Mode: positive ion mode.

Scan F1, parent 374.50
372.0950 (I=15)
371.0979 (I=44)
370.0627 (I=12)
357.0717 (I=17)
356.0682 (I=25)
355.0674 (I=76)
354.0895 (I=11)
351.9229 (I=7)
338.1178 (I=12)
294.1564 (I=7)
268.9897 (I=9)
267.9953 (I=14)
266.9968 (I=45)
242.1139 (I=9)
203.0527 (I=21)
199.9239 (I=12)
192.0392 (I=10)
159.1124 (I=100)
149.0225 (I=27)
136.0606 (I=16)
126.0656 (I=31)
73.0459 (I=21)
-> Reads as siloxane background ion. A better scan would help confirm this. RT 5.3 min.

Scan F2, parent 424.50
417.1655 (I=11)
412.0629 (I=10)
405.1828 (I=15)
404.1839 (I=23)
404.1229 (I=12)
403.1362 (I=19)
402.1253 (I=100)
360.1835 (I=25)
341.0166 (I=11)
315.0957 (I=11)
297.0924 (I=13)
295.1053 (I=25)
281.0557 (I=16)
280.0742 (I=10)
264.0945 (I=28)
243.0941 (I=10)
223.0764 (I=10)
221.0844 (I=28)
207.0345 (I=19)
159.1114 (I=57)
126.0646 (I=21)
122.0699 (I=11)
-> Reads as siloxane background ion. A better scan would help confirm this. RT 5.3 min.

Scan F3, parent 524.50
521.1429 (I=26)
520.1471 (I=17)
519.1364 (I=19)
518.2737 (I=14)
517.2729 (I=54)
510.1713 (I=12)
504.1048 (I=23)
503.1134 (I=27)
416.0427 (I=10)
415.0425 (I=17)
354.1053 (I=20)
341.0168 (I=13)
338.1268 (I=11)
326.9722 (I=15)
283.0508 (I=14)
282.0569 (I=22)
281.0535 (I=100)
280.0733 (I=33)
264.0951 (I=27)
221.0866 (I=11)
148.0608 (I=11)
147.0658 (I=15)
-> Reads as siloxane background ion. A better scan would help confirm this. RT 5.3 min.

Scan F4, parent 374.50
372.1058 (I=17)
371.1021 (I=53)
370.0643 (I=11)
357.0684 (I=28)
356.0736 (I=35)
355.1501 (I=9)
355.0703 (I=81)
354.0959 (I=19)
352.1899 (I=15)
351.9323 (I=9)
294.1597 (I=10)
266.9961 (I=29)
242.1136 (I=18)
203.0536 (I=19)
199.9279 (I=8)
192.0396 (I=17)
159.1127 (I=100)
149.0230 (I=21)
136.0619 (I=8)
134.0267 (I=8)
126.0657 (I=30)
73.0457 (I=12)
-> Reads as siloxane background ion. A better scan would help confirm this. RT 5.3 min.

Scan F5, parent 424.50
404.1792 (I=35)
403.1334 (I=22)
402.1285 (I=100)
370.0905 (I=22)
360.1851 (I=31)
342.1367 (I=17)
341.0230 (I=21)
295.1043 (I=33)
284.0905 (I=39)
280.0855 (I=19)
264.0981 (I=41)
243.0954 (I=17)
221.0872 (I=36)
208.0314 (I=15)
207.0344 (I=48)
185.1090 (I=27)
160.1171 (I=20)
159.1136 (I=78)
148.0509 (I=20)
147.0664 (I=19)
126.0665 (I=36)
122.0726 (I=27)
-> Reads as siloxane background ion. A better scan would help confirm this. RT 5.3 min.

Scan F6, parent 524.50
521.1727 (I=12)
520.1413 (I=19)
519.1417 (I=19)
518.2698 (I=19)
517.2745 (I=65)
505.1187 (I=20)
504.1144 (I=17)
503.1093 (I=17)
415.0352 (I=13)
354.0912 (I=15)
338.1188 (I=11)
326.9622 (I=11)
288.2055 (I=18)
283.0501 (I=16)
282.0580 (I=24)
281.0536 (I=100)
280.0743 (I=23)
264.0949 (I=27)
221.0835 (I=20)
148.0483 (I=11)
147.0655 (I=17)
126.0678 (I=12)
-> Reads as siloxane background ion. A better scan would help confirm this. RT 5.3 min.

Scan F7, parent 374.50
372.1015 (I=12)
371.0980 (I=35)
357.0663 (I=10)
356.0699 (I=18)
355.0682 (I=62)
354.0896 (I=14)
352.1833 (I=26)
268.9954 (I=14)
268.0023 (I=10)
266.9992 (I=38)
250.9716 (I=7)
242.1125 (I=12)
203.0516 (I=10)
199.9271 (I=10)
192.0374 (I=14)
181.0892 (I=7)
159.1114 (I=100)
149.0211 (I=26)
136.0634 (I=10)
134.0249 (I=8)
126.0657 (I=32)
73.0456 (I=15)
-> Reads as siloxane background ion. A better scan would help confirm this. RT 5.3 min.

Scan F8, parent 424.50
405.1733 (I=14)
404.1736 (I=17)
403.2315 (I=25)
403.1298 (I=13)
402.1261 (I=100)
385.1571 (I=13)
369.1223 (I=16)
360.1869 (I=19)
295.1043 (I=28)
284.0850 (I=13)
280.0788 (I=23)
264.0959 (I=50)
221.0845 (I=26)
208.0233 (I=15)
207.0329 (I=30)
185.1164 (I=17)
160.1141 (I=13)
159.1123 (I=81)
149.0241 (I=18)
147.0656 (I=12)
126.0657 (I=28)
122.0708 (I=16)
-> Reads as siloxane background ion. A better scan would help confirm this. RT 5.3 min.

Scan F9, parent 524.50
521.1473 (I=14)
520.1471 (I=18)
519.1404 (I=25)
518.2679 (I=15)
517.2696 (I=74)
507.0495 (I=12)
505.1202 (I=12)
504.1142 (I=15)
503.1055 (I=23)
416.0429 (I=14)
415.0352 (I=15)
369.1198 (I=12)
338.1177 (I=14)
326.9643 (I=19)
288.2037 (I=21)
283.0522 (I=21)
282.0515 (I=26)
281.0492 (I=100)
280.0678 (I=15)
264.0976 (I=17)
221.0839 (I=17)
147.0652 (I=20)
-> Reads as siloxane background ion. A better scan would help confirm this. RT 5.3 min.

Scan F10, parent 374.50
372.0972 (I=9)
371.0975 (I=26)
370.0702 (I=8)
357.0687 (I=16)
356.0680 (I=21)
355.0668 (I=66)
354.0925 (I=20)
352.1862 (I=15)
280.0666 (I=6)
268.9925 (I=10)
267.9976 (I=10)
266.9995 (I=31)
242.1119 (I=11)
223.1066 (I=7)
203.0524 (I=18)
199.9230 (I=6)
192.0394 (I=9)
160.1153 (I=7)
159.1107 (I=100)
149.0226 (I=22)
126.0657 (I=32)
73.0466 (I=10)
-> Reads as siloxane background ion. A better scan would help confirm this. RT 5.3 min.

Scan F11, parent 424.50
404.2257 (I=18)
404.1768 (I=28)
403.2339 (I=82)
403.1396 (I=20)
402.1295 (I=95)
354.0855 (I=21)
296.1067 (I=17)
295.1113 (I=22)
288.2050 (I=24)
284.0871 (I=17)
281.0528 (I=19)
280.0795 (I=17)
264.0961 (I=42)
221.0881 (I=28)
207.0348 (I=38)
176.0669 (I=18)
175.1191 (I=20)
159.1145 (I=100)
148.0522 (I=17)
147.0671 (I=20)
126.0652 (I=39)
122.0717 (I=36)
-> Reads as siloxane background ion. A better scan would help confirm this. RT 5.3 min.

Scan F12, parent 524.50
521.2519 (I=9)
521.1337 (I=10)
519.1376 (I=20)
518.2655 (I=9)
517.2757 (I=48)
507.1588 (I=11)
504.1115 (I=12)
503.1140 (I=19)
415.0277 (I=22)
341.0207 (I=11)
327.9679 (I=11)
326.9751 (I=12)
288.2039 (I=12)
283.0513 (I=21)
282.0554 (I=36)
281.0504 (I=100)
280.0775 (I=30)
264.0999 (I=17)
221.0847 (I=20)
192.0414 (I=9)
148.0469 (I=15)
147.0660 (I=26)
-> Reads as siloxane background ion. A better scan would help confirm this. RT 5.3 min.

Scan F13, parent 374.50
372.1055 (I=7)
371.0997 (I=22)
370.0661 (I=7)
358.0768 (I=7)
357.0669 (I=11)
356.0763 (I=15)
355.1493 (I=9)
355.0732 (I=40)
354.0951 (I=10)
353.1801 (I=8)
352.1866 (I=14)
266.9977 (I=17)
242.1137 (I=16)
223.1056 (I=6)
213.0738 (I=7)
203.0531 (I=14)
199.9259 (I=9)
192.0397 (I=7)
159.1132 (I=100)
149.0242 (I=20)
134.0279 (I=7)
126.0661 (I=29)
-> Reads as siloxane background ion. A better scan would help confirm this. RT 5.3 min.

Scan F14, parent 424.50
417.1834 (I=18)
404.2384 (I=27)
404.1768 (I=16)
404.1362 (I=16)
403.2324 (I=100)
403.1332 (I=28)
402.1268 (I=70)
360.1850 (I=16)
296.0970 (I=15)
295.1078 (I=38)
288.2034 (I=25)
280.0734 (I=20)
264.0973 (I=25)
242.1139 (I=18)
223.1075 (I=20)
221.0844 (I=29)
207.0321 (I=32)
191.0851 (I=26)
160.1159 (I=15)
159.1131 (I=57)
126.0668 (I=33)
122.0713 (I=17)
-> Reads as siloxane background ion. A better scan would help confirm this. RT 5.3 min.

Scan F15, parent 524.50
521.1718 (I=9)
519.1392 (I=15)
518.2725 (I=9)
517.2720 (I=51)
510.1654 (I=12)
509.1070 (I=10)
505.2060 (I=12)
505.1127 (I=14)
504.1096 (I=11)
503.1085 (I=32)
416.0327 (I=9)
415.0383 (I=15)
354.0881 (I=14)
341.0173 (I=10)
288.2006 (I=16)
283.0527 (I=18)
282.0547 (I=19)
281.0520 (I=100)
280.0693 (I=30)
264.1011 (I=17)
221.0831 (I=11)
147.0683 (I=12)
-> Reads as siloxane background ion. A better scan would help confirm this. RT 5.3 min.

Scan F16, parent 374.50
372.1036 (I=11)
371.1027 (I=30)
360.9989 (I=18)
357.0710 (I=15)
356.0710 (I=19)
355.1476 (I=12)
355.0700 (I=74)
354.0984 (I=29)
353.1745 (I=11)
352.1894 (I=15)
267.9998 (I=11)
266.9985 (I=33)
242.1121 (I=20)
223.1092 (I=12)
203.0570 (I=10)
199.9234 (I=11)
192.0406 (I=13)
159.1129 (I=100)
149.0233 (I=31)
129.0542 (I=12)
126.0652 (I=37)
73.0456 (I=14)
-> Reads as siloxane background ion. A better scan would help confirm this. RT 5.3 min.

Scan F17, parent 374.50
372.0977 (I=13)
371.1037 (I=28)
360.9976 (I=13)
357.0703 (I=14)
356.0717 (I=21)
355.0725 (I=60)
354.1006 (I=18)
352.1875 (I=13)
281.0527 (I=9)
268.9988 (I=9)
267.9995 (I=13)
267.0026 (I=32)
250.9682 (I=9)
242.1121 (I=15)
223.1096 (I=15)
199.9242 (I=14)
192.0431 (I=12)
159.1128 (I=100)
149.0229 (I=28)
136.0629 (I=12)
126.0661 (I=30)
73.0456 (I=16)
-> Reads as siloxane background ion. A better scan would help confirm this. RT 5.3 min.

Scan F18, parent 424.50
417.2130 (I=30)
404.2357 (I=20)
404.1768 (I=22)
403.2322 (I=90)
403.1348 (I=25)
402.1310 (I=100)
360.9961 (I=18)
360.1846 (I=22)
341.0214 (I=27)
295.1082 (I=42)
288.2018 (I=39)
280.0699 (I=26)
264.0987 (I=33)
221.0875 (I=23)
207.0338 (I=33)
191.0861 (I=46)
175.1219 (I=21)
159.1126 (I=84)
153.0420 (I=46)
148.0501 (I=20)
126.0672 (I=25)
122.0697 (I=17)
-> Reads as siloxane background ion. A better scan would help confirm this. RT 5.3 min.

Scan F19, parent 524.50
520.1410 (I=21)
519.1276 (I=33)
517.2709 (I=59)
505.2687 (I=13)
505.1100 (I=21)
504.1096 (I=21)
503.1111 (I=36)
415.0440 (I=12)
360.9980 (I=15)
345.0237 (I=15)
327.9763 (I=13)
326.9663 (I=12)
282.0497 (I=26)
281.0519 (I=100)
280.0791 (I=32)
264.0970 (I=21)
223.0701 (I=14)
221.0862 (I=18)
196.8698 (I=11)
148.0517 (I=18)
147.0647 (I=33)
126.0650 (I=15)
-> Reads as siloxane background ion. A better scan would help confirm this. RT 5.3 min.

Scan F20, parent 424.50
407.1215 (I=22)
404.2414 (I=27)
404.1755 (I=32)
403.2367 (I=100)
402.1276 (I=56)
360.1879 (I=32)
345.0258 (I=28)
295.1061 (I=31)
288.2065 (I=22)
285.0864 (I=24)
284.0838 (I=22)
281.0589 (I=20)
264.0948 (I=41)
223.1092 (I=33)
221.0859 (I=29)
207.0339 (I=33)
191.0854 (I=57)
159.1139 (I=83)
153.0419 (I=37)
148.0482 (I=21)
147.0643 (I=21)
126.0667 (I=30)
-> Reads as siloxane background ion. A better scan would help confirm this. RT 5.3 min.

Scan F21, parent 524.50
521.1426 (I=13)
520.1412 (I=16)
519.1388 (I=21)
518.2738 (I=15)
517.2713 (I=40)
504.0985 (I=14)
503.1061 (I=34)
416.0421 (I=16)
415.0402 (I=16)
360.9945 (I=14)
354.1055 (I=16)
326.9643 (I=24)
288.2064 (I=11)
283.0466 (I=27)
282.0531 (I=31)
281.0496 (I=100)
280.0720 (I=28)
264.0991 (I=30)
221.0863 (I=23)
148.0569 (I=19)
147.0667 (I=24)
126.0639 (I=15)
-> Reads as siloxane background ion. A better scan would help confirm this. RT 5.3 min.

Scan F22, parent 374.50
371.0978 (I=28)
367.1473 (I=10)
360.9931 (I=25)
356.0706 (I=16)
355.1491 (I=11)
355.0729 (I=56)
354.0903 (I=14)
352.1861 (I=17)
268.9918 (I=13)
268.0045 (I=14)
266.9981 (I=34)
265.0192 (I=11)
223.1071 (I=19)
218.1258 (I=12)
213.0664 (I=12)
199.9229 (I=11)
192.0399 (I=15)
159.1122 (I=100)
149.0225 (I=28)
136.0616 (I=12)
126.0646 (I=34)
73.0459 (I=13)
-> Reads as siloxane background ion. A better scan would help confirm this. RT 5.4 min.

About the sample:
Organism: Homo sapiens
Mass spectrometer: TripleTOF 5600+
Study design: Serum metabolomics of patients with non-alcoholic steatohepatitis (NASH) and patients with hepatocellular carcinoma arising on a NASH background (NASH-HCC). The study looks for metabolites and pathways that separate the two groups.
Method: SWATH positive mode
Clinical group: NASH without carcinoma
Material: serum
Project: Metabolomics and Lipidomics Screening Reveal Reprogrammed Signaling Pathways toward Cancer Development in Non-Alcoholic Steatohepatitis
